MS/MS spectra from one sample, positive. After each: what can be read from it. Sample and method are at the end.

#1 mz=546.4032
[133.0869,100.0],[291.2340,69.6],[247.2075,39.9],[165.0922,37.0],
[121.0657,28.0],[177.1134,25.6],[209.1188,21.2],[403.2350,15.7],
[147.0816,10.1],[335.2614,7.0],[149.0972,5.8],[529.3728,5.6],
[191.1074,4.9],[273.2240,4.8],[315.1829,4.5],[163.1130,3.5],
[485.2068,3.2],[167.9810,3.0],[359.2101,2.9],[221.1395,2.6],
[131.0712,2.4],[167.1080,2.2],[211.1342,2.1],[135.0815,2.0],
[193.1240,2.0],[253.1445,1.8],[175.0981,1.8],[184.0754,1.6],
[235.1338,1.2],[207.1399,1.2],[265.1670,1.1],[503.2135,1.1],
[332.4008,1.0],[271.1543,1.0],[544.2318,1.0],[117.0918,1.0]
Tentatively CCCCCCCCCc1ccc(OCCOCCOCCOCCOCCOCCOCCO)cc1 or a related isomer (C29H52O8, [M+NH4]+). Confidence 0.51. Observed at 414 s.
Fragment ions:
- 121.0657 C8H9O+
- 147.0816 C10H11O+
- 149.0972 C10H13O+
- 165.0922 C10H13O2+
- 191.1074 C12H15O2+
- 209.1188 C12H17O3+
- 247.2075 C17H27O+
- 291.2340 C19H31O2+
- 315.1829 C16H27O6+
- 403.2350 C20H35O8+
Candidates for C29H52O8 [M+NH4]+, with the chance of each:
- 0.21 CCCCCCCCCc1ccc(OCCOCCOCCOCCOCCOCCOCCO)cc1
- 0.17 CCCCCCC(C)(C)c1ccc(OCCOCCOCCOCCOCCOCCOCCO)cc1
- 0.62 not listed

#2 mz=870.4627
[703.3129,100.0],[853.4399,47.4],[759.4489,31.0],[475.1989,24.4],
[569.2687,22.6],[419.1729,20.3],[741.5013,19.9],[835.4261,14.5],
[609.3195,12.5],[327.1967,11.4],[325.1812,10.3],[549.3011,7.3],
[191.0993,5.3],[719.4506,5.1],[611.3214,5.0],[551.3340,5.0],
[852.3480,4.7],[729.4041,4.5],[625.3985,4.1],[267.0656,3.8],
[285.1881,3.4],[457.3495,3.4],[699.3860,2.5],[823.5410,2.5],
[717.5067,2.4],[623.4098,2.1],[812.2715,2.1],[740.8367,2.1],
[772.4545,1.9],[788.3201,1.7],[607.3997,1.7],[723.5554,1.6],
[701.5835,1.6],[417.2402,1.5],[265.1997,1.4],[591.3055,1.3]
Best ion formula, uncertain: C54H64NO9+. This scan alone may not settle the call. Observed at 418 s.

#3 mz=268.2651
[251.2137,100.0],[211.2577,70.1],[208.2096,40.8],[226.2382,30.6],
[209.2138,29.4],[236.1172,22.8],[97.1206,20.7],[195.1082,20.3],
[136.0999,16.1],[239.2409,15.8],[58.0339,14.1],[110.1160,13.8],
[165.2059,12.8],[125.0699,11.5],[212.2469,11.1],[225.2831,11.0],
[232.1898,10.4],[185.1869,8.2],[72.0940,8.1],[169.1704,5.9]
Composition C17H34NO+; not identified further. This scan alone may not settle the call. Much of the strong signal is not assigned to this ion. Observed at 421 s.

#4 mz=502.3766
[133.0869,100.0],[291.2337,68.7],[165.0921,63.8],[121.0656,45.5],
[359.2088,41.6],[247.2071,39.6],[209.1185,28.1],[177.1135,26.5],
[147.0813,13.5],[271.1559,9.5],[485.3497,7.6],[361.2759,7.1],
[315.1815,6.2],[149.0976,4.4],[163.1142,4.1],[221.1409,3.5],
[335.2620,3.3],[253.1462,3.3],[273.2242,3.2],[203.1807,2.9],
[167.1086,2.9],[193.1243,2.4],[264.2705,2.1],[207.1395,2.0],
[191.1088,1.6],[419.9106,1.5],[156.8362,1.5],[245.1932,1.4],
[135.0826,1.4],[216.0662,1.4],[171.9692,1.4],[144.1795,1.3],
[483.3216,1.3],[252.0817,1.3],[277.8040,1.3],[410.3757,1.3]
Tentatively CCCCCCCCCc1ccc(OCCOCCOCCOCCOCCOCCO)cc1 or a related isomer (C27H48O7, [M+NH4]+). Likely class: Benzene and substituted derivatives. Confidence 0.52. Observed at 421 s.
Fragment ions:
- 121.0656 C8H9O+
- 147.0813 C10H11O+
- 149.0976 C10H13O+
- 165.0921 C10H13O2+
- 209.1185 C12H17O3+
- 247.2071 C17H27O+
- 271.1559 C14H23O5+
- 315.1815 C16H27O6+
- 359.2088 C18H31O7+
- 485.3497 C27H49O7+ (NH3 lost)
Candidates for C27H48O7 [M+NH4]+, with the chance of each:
- 0.37 CCCCCCCCCc1ccc(OCCOCCOCCOCCOCCOCCO)cc1
- 0.29 CCCCCCC(C)(C)c1ccc(OCCOCCOCCOCCOCCOCCO)cc1
- 0.04 CCC(C)CCC(CC)c1ccc(OCCOCCOCCOCCOCCOCCO)cc1
- 0.30 not listed

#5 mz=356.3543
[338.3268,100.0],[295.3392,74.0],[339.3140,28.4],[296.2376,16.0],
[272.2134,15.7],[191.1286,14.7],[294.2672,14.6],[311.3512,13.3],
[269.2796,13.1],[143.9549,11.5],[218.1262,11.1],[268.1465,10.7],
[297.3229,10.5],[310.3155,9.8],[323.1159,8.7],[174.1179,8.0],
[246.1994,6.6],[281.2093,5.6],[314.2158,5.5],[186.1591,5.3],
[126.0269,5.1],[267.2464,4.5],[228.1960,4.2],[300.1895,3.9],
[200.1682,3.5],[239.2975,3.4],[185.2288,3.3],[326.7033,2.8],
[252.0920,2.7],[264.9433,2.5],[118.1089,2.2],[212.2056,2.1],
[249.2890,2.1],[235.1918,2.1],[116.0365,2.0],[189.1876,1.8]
Best ion formula, uncertain: C22H46NO2+. Much of the strong signal is not assigned to this ion. Observed at 426 s.

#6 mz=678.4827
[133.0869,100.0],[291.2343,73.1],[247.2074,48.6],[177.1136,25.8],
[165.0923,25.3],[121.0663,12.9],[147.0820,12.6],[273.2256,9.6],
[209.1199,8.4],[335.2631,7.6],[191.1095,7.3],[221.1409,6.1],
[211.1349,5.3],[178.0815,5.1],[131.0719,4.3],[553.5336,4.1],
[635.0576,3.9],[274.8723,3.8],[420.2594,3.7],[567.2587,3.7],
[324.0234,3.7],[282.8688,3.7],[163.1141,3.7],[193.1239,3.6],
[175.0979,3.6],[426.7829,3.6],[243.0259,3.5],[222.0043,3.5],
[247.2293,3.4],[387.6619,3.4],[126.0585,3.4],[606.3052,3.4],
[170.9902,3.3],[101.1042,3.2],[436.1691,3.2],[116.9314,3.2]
Tentatively CCCCCCCCCc1ccc(OCCOCCOCCOCCOCCOCCOCCOCCOCCOCCO)cc1 or a related isomer (C35H64O11, [M+NH4]+). Likely class: Phenol ethers. Confidence 0.52. Observed at 426 s.
Fragment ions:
- 121.0663 C8H9O+
- 131.0719 C6H11O3+
- 133.0869 C6H13O3+
- 147.0820 C10H11O+
- 165.0923 C10H13O2+
- 177.1136 C8H17O4+
- 211.1349 C12H19O3+
- 247.2074 C17H27O+
- 291.2343 C19H31O2+
Candidates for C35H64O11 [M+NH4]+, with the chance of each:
- 0.34 CCCCCCCCCc1ccc(OCCOCCOCCOCCOCCOCCOCCOCCOCCOCCO)cc1
- 0.06 CC(C)CC(C)CC(C)c1ccc(OCCOCCOCCOCCOCCOCCOCCOCCOCCOCCO)cc1
- 0.06 CCC(C)CCC(CC)c1ccc(OCCOCCOCCOCCOCCOCCOCCOCCOCCOCCO)cc1
- 0.04 CCCCCCC(C)(C)c1ccc(OCCOCCOCCOCCOCCOCCOCCOCCOCCOCCO)cc1
- 0.03 CC(C)CCCCCCc1ccc(OCCOCCOCCOCCOCCOCCOCCOCCOCCOCCO)cc1
- 0.47 not listed

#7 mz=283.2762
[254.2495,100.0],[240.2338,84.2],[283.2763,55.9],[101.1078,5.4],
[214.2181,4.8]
Likely formula C17H34N2O ([M+H]+, ion C17H35N2O+). Confidence 0.88. Observed at 427 s.
Fragment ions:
- 101.1078 C5H13N2+
- 214.2181 C13H28NO+ (C4H7N lost)
- 240.2338 C15H30NO+ (C2H5N lost)
- 254.2495 C16H32NO+ (CH3N lost)
- 283.2763 precursor
Candidates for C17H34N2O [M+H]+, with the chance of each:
- 0.10 1-(1,4-diazepan-1-yl)dodecan-1-one, CCCCCCCCCCCC(=O)N1CCCNCC1
- 0.04 N-methyl-N-pyrrolidin-3-yldodecanamide, CCCCCCCCCCCC(=O)N(C)C1CCNC1
- 0.86 not listed

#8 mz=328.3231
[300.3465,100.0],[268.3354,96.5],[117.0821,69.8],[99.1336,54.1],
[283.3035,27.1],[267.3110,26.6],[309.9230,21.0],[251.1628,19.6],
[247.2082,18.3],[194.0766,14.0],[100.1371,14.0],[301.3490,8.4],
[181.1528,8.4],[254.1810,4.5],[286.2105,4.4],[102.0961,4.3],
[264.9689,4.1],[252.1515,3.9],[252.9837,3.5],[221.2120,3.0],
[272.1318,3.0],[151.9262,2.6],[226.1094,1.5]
Best ion formula, uncertain: C20H42NO2+. Much of the strong signal is not assigned to this ion. Observed at 428 s.

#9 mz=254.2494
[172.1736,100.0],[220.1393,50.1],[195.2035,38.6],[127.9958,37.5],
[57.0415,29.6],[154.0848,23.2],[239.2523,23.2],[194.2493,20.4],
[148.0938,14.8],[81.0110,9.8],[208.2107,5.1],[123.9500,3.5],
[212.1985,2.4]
Best ion formula, uncertain: C16H32NO+. This scan alone may not settle the call. Much of the strong signal is not assigned to this ion. Observed at 430 s.

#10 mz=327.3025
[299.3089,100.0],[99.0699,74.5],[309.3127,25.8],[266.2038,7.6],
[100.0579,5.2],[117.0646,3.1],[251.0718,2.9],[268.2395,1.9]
Best ion formula, uncertain: C19H39N2O2+. Much of the strong signal is not assigned to this ion. Observed at 431 s.

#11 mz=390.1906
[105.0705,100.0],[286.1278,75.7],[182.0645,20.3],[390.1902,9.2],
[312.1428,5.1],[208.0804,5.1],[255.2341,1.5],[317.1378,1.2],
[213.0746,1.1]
Best ion formula, uncertain: C25H28NOS+. Confidence 0.61. Observed at 433 s.
Fragment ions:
- 105.0705 C8H9+
- 182.0645 C9H12NOS+
- 208.0804 C11H14NOS+
- 286.1278 C17H20NOS+
- 312.1428 C19H22NOS+ (C6H6 lost)
- 390.1902 precursor

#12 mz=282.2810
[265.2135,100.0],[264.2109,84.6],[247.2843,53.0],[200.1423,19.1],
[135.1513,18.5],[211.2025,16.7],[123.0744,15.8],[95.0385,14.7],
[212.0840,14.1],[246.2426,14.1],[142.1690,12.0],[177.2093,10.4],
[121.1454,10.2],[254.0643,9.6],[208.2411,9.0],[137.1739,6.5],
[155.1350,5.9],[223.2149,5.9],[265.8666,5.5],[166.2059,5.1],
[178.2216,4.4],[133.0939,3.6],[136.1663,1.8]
Best ion formula, uncertain: C18H36NO+. This scan alone may not settle the call. Much of the strong signal is not assigned to this ion. Observed at 440 s.

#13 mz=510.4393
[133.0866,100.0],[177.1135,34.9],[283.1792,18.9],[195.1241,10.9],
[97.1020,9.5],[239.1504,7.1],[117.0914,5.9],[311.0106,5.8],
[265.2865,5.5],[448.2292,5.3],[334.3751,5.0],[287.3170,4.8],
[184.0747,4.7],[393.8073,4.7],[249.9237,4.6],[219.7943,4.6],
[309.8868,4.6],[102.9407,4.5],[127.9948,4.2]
Tentatively CCCCCCCCCCCCCCCOCCOCCOCCOCCOCCOCCO or a related isomer (C27H56O7, [M+NH4]+). Likely class: Organooxygen compounds. Confidence 0.52. Observed at 443 s.
Fragment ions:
- 97.1020 C7H13+
- 117.0914 C6H13O2+
- 195.1241 C8H19O5+
- 239.1504 C10H23O6+
Candidates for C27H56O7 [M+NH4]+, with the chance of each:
- 0.26 CCCCCCCCCCCCCCCOCCOCCOCCOCCOCCOCCO
- 0.74 not listed

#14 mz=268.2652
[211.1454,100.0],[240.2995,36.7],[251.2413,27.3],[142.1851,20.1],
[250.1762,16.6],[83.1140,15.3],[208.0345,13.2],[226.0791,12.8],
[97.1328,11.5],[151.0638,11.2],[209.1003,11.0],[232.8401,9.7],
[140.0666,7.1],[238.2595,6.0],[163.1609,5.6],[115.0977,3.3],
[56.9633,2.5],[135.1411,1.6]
Best ion formula, uncertain: C17H34NO+. This scan alone may not settle the call. Much of the strong signal is not assigned to this ion. Observed at 449 s.

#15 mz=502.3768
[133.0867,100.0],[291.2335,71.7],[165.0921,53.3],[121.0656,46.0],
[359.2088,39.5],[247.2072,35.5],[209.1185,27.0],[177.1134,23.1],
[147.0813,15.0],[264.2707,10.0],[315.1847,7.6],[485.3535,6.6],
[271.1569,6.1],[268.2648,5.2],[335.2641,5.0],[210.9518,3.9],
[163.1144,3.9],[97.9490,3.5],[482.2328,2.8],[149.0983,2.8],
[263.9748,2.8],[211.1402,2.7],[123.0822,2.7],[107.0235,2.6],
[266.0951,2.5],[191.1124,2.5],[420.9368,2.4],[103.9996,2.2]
Tentatively CCCCCCCCCc1ccc(OCCOCCOCCOCCOCCOCCO)cc1 or a related isomer (C27H48O7, [M+NH4]+). Likely class: Benzene and substituted derivatives. Confidence 0.52. Observed at 450 s.
Fragment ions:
- 121.0656 C8H9O+
- 147.0813 C10H11O+
- 165.0921 C10H13O2+
- 209.1185 C12H17O3+
- 247.2072 C17H27O+
- 264.2707 C18H34N+
- 268.2648 C17H34NO+
- 359.2088 C18H31O7+
Candidates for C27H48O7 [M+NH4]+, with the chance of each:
- 0.37 CCCCCCCCCc1ccc(OCCOCCOCCOCCOCCOCCO)cc1
- 0.29 CCCCCCC(C)(C)c1ccc(OCCOCCOCCOCCOCCOCCO)cc1
- 0.04 CCC(C)CCC(CC)c1ccc(OCCOCCOCCOCCOCCOCCO)cc1
- 0.30 not listed

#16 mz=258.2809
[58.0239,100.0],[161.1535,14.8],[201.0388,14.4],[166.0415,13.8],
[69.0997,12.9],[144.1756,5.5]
Best ion formula, uncertain: C16H36NO+. This scan alone may not settle the call. Much of the strong signal is not assigned to this ion. Observed at 452 s.

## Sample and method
Organism or sample type: Homo sapiens
Instrument: LTQ Orbitrap Velos
Study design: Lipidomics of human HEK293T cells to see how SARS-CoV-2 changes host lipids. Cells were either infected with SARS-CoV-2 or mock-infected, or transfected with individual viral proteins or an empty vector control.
Treatment: viral protein N plasmid
Time: 48 h
Strain: HEK293T
Material: cells
Data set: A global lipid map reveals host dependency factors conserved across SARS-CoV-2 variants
